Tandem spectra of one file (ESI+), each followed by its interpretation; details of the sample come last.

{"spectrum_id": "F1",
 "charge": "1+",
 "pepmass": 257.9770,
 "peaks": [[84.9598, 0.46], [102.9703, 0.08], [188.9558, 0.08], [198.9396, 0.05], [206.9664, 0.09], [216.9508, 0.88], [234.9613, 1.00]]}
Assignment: Reads as inorganic or metal-containing ion. Observed at 0.6 min.

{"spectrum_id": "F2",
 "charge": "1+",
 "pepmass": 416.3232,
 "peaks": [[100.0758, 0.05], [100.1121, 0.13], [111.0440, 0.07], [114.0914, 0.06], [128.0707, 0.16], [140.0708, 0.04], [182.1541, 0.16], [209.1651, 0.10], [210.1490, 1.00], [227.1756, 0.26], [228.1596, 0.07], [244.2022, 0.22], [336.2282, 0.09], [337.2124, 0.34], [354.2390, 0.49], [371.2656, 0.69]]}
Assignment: Mass differences fit C2H7N to 371.2656. Small ions: 114.0914 C6H12NO+, 111.0440 C6H7O2+, 100.1121 C6H14N+. Observed at 0.8 min.

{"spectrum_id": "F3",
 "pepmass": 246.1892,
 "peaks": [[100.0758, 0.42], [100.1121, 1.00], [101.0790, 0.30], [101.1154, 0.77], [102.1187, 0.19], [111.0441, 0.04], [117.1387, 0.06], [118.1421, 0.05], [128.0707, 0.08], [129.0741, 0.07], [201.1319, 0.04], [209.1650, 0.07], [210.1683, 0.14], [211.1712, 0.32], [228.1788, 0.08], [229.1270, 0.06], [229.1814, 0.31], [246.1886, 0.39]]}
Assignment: Mass differences fit 2 H2O to 210.1683. Small ions: 117.1387 C6H17N2+, 100.1121 C6H14N+, 100.0758 C5H10NO+. Observed at 1.1 min.

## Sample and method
Source given for the study: environmental samples
Mass spectrometer: Q Exactive
Study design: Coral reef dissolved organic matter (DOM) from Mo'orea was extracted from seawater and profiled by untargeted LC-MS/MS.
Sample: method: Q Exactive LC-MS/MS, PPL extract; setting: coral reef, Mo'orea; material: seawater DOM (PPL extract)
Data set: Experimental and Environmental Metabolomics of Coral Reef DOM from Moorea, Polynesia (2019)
